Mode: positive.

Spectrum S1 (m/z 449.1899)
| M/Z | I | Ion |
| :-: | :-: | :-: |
| 115.0749 | 20 | C6H11O2+ |
| 221.0542 | 100 | C6H15NaO5P+ |
| 222.0576 | 6 |  |
| 335.1220 | 21 | C12H25NaO7P+ |
Interpretation: Likely formula C18H35O9P ([M+Na]+, ion C18H35NaO9P+). Retention time: 536 s.
Chance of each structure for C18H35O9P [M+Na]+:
- CCCCOCCOP(=O)(OCCOC(=O)CCC)OCCOC(=O)CCC (in silico) (13%)
- CCCCOCCOP(=O)(OCCOC(=O)C(C)C)OCCOC(=O)C(C)C (in silico) (6%)
- other (81%)

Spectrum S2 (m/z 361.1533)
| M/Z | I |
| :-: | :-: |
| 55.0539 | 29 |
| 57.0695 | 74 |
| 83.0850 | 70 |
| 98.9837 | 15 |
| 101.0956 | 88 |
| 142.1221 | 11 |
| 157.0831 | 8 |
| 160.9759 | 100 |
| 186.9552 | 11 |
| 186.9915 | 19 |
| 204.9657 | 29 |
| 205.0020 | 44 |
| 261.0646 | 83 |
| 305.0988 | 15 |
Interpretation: By mass alone: 142.1221 C8H16NO+, 101.0956 C6H13O+, 83.0850 C6H11+, 57.0695 C4H9+, 55.0539 C4H7+. No confident formula. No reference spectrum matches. Retention time: 539 s.

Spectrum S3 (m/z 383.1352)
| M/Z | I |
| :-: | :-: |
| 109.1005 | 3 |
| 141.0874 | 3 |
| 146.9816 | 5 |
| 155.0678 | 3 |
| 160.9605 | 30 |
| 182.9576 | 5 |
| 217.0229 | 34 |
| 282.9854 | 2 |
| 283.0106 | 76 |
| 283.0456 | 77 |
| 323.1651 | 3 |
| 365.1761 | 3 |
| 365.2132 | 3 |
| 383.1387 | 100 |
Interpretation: Tentative formulas, best first: C13H30NaO7P2+, score 0.11. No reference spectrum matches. Retention time: 540 s.

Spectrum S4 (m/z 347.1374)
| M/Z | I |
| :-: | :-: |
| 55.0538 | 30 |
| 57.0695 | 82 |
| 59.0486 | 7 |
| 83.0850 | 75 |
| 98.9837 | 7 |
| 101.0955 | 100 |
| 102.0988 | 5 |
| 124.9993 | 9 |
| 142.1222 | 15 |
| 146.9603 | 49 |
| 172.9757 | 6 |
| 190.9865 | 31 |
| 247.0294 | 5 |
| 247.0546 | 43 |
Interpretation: By mass alone: 142.1222 C8H16NO+, 101.0955 C6H13O+, 83.0850 C6H11+, 59.0486 C3H7O+, 57.0695 C4H9+, 55.0538 C4H7+. No confident formula. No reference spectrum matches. Retention time: 541 s.

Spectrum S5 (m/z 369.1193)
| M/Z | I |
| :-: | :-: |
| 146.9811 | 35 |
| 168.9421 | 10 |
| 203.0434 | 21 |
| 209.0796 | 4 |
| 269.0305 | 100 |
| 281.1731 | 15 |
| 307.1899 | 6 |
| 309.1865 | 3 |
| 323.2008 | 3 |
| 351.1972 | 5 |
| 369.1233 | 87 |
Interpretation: Tentative formulas, best first: C12H28NaO7P2+, score 0.60. The first would be C12H28O7P2 as [M+Na]+. Under C12H28NaO7P2+: assigned ions: 269.0305 C6H16NaO6P2+, 203.0434 C6H13NaO4P+, 146.9811 C2H5NaO4P+. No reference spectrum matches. Retention time: 542 s.

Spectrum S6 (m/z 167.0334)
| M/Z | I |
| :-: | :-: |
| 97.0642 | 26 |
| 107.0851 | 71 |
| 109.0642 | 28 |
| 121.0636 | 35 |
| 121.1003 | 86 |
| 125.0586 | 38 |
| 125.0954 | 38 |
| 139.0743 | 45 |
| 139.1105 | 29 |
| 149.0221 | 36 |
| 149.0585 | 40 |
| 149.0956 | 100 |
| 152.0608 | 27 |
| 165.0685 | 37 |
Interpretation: Likely formula C8H6O4 ([M+H]+, ion C8H7O4+). Retention time: 555 s.

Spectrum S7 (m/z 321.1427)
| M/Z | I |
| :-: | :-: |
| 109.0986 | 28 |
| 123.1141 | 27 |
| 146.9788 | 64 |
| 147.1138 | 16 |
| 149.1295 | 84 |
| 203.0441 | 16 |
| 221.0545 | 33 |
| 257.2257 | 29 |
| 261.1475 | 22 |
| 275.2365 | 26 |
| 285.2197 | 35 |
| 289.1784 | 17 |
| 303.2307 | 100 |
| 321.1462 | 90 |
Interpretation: Tentative composition C12H27NaO6P+. This spectrum alone may not be enough to confirm it. Retention time: 560 s.

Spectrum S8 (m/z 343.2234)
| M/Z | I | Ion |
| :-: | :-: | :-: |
| 57.0701 | 4 | C4H9+ |
| 83.0849 | 5 | C6H11+ |
| 98.9836 | 8 |  |
| 101.0955 | 5 | C6H13O+ |
| 124.9993 | 4 |  |
| 143.0098 | 15 | C7H4NaO2+ |
| 199.0722 | 5 | C11H12NaO2+ |
| 243.0982 | 10 | C13H16NaO3+ |
| 269.1534 | 2 |  |
| 283.1683 | 2 |  |
| 311.1647 | 2 |  |
| 325.1808 | 3 |  |
| 325.2169 | 2 |  |
| 343.2215 | 100 | C20H32NaO3+ precursor |
Interpretation: Tentative composition C20H32NaO3+. Retention time: 561 s.

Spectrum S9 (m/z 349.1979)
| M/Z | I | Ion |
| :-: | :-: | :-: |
| 85.0278 | 2 | C4H5O2+ |
| 89.0591 | 1 |  |
| 103.0382 | 1 | C4H7O3+ |
| 109.1003 | 1 | C8H13+ |
| 123.1157 | 1 | C9H15+ |
| 163.1103 | 1 | C11H15O+ |
| 219.0990 | 1 | C11H16NaO3+ |
| 234.1218 | 6 |  |
| 257.1519 | 1 | C17H21O2+ (loss of CH9NaO3) |
| 271.1696 | 1 |  |
| 288.9041 | 1 |  |
| 290.8828 | 2 |  |
| 331.2264 | 1 |  |
| 349.1983 | 100 | C18H30NaO5+ precursor |
Interpretation: Tentative composition C18H30NaO5+. This ion alone may not settle the call. Retention time: 566 s.

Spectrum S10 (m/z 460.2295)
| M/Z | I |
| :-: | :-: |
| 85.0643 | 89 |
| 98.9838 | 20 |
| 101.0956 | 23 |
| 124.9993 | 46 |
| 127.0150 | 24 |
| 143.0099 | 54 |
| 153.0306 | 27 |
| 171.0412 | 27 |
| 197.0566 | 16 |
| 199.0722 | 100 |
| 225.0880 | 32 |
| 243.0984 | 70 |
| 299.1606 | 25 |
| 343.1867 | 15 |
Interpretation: Tentative formulas, best first: C18H39NO10P+, score 0.83; C23H35NNaO7+, score 0.12. Under C18H39NO10P+: main product ions: 343.1867 C14H32O7P+, 299.1606 C12H28O6P+, 243.0984 C8H20O6P+, 225.0880 C8H18O5P+, 199.0722 C6H16O5P+, 197.0566 C6H14O5P+, 171.0412 C4H12O5P+, 153.0306 C4H10O4P+, 143.0099 C2H8O5P+, 127.0150 C2H8O4P+, 124.9993 C2H6O4P+, 101.0956 C6H13O+, 98.9838 H4O4P+, 85.0643 C5H9O+. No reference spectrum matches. Retention time: 568 s.

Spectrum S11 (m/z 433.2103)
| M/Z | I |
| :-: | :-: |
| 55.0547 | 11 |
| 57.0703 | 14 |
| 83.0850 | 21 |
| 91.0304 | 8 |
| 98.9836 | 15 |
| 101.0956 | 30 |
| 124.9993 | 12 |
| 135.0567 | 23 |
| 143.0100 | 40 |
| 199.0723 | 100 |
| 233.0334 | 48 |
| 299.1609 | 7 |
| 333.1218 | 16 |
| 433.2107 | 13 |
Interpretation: By mass alone: 101.0956 C6H13O+, 83.0850 C6H11+. Tentative formulas, best first: C17H39O8P2+, score 0.18. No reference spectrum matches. Retention time: 573 s.

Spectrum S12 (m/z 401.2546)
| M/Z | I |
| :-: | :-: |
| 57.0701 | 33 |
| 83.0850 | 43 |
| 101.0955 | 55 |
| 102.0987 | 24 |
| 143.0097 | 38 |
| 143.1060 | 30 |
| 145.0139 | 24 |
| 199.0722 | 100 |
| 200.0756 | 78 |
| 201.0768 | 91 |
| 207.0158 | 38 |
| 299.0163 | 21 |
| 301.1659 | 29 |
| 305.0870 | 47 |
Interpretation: By mass alone: 143.1060 C8H15O2+, 101.0955 C6H13O+, 83.0850 C6H11+, 57.0701 C4H9+. No confident formula. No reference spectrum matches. Retention time: 580 s.

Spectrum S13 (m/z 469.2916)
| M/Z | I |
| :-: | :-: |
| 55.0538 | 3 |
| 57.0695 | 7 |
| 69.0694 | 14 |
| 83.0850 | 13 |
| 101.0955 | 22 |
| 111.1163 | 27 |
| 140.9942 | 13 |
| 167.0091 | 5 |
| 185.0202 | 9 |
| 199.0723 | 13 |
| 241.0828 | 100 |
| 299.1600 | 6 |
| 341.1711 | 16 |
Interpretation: Tentative formulas, best first: C22H46O8P+, score 0.77; C27H42NaO5+, score 0.11. The first would be C22H45O8P as [M+H]+. Under C22H46O8P+: fragment formulas: 341.1711 C14H30O7P+, 299.1600 C12H28O6P+, 241.0828 C8H18O6P+, 199.0723 C6H16O5P+, 185.0202 C4H10O6P+, 167.0091 C4H8O5P+, 140.9942 C2H6O5P+, 111.1163 C8H15+, 101.0955 C6H13O+, 83.0850 C6H11+, 69.0694 C5H9+, 57.0695 C4H9+. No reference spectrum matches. Retention time: 620 s.

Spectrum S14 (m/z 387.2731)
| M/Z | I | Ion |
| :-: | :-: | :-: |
| 71.0852 | 27 | C5H11+ |
| 75.0438 | 33 | C3H7O2+ |
| 95.0849 | 46 | C7H11+ |
| 109.1004 | 37 | C8H13+ |
| 111.0433 | 38 | C6H7O2+ |
| 115.0747 | 41 | C6H11O2+ |
| 129.0540 | 100 | C6H9O3+ |
| 143.0701 | 39 | C7H11O3+ |
| 147.0650 | 34 | C6H11O4+ |
| 161.0807 | 61 | C7H13O4+ |
| 255.1910 | 61 |  |
| 327.2321 | 28 |  |
| 355.2269 | 33 |  |
| 384.0014 | 27 |  |
Interpretation: Tentative composition C21H39O6+. Retention time: 626 s.
Chance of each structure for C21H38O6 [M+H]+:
- 6-deoxyerythronolide B, CCC1OC(=O)C(C)C(O)C(C)C(O)C(C)CC(C)C(=O)C(C)C(O)C1C (14%)
- CryptoMeridiol 11-rhaMnoside, CC1OC(OC(C)(C)C2CCC3(C)CCCC(C)(O)C3C2)C(O)C(O)C1O (3%)
- other (83%)

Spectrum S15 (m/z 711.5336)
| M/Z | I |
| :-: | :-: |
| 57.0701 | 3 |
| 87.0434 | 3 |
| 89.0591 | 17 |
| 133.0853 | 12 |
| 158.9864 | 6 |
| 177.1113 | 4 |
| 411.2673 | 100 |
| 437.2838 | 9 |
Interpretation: By mass alone: 133.0853 C6H13O3+, 89.0591 C4H9O2+. Often a marker: 89.0591 (polyethylene glycol unit); isomers are possible. No confident formula. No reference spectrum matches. Retention time: 661 s.

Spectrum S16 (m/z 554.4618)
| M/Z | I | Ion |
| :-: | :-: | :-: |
| 57.0696 | 9 | C4H9+ |
| 71.0850 | 18 | C5H11+ |
| 83.0852 | 4 |  |
| 85.1006 | 19 | C6H13+ |
| 87.0435 | 11 | C4H7O2+ |
| 89.0592 | 100 |  |
| 97.1009 | 6 | C7H13+ |
| 107.0696 | 7 | C4H11O3+ |
| 111.1164 | 4 | C8H15+ |
| 130.0859 | 8 |  |
| 133.0854 | 76 |  |
| 153.0906 | 12 | C9H13O2+ |
| 177.1120 | 16 |  |
| 209.1531 | 10 | C13H21O2+ |
Interpretation: [M+NH4]+ of C29H60O8; a weak lead is CCCCCCCCCCCCCCCOCCOCCOCCOCCOCCOCCOCCO or something close to it. Class: Organooxygen compounds. Retention time: 666 s.
Chance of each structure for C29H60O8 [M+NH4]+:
- CCCCCCCCCCCCCCCOCCOCCOCCOCCOCCOCCOCCO (62%)
- other (38%)

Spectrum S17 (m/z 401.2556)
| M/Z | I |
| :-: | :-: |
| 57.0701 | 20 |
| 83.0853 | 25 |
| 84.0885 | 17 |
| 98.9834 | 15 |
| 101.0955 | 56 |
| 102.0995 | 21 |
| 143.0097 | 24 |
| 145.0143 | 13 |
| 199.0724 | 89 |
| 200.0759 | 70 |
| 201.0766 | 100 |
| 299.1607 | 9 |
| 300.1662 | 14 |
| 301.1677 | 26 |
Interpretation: By mass alone: 101.0955 C6H13O+, 83.0853 C6H11+, 57.0701 C4H9+. No confident formula. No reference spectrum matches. Retention time: 675 s.

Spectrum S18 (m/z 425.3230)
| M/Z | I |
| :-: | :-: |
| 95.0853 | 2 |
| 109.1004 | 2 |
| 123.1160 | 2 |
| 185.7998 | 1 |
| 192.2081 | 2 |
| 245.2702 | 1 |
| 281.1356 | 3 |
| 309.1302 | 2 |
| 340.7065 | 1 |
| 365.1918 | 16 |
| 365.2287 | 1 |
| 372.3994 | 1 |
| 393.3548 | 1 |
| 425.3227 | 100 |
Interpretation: By mass alone: 123.1160 C9H15+, 109.1004 C8H13+, 95.0853 C7H11+. No confident formula. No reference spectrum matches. Retention time: 676 s.

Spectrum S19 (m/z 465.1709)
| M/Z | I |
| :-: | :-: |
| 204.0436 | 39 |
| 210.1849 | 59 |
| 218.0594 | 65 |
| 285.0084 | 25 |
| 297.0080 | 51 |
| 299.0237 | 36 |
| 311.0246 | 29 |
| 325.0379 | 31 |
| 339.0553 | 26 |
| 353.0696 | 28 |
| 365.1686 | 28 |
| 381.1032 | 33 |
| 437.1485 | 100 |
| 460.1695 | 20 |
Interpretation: No confident formula. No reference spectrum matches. Retention time: 689 s.

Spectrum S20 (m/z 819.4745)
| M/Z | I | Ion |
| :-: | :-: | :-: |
| 81.0472 | 6 |  |
| 110.8657 | 6 |  |
| 160.0605 | 5 |  |
| 186.0839 | 7 |  |
| 221.0554 | 6 |  |
| 288.9572 | 6 |  |
| 321.1457 | 15 |  |
| 326.3422 | 5 |  |
| 371.1628 | 35 |  |
| 421.2301 | 56 | C18H39NaO7P+ |
| 471.2336 | 100 | C20H40O10P+ |
| 643.2904 | 9 |  |
Interpretation: Likely Tri(butoxyethyl)phosphate, CCCCOCCOP(=O)(OCCOCCCC)OCCOCCCC (C18H39O7P, [2M+Na]+). This ion alone may not settle the call. Retention time: 703 s.

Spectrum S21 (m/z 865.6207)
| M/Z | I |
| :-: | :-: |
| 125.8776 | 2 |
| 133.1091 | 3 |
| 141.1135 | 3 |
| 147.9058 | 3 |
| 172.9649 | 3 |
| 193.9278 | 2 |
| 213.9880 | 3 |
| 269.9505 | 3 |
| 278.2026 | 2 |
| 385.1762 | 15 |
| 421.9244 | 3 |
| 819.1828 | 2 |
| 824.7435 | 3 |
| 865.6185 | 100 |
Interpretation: Ion formula C44H90NaO14+; adduct and structure open. This ion alone may not settle the call. Retention time: 719 s.

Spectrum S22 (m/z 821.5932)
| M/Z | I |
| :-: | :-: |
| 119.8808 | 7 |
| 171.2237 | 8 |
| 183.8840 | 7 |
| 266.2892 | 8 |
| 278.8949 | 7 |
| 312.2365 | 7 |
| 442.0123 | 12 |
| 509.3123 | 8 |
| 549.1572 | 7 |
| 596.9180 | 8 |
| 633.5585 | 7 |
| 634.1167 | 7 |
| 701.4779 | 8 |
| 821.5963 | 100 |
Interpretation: Ion formula C42H86NaO13+; adduct and structure open. This ion alone may not settle the call. Retention time: 721 s.

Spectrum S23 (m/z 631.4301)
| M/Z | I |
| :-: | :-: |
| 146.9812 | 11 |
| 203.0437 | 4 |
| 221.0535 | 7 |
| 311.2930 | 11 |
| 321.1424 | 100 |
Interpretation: Tentative formulas, best first: C32H65NaO8P+, score 0.19. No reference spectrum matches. Retention time: 806 s.

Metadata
Source given for the study: environmental samples
Acquired on: Q Exactive
Run details: setting: GOSHIP cruise, Pacific, deep water (>500 m); material: deep seawater dissolved organic matter
Data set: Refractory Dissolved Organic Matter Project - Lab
